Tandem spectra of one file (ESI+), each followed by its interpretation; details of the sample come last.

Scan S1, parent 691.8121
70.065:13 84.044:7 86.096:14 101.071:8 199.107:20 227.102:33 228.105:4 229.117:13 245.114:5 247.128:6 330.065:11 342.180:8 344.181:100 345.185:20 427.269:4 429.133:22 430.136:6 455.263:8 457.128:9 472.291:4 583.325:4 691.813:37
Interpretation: By mass alone: 101.071 C4H9N2O+, 86.096 C5H12N+, 84.044 C4H6NO+, 70.065 C4H8N+. Formula: undetermined. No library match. RT = 10.9 min

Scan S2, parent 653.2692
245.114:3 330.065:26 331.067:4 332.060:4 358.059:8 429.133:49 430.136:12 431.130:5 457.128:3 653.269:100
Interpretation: Ranked ion formulas (unconfirmed): C32H46O12P+ 0.10. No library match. RT = 10.7 min

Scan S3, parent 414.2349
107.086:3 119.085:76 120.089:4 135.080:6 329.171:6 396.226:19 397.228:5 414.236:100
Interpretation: Ion C21H33N3NaO4+, likely [M+Na]+ of C21H33N3O4; structure open. This ion alone may not settle the call. RT = 10.8 min.
Fragment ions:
- 119.085: C9H11+
- 135.080: C9H11O+
- 329.171: C18H26NaO4+ (loss of C3H7N3)
- 396.226: C21H31N3NaO3+ (loss of H2O)
- 414.236: C21H33N3NaO4+ (precursor)

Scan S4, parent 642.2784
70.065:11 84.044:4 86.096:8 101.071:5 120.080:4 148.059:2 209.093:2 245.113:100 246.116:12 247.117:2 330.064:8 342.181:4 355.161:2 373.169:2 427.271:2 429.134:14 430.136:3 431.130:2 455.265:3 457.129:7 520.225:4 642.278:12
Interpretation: By mass alone: 101.071 C4H9N2O+, 86.096 C5H12N+, 70.065 C4H8N+. Formula: undetermined. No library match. RT = 10.6 min

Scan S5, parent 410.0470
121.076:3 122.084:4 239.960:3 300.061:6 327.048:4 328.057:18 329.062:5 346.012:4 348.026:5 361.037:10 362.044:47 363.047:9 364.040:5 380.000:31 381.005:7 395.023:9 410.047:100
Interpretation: Probably not a sample metabolite as such: iron adduct ion, FeC17H22O6S+. RT = 10.8 min

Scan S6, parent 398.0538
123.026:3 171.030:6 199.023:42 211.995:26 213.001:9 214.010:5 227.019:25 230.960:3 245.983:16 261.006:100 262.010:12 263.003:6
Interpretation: Ranked ion formulas (unconfirmed): C16H16NO9S+ 0.27. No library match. RT = 10.7 min

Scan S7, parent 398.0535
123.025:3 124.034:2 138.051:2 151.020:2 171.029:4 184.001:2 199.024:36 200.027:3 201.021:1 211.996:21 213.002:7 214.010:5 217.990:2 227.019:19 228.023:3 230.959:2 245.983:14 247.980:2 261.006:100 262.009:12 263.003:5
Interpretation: Ranked ion formulas (unconfirmed): C16H16NO9S+ 0.51. The first would be C16H15NO9S as [M+H]+. Assuming C16H16NO9S+: assigned ions: 261.006 C9H9O7S+, 227.019 C9H7O7+, 199.024 C8H7O6+. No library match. RT = 10.7 min

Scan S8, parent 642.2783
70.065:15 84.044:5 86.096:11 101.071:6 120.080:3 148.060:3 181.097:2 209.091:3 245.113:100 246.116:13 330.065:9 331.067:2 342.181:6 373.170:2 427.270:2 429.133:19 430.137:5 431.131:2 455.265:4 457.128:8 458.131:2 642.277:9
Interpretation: By mass alone: 101.071 C4H9N2O+, 86.096 C5H12N+, 70.065 C4H8N+. Formula: undetermined. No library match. RT = 10.7 min

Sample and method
Sample origin: Burkholderia
Instrument: impact
Preparation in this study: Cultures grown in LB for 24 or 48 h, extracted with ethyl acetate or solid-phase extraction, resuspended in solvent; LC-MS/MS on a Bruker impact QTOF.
Time: 24 h
Strain: Burkholderia cenocepacia J2315
Medium: LB
Extract: solid-phase extraction
Treatment: untreated control
Study: Burkholderia trimethoprim LB
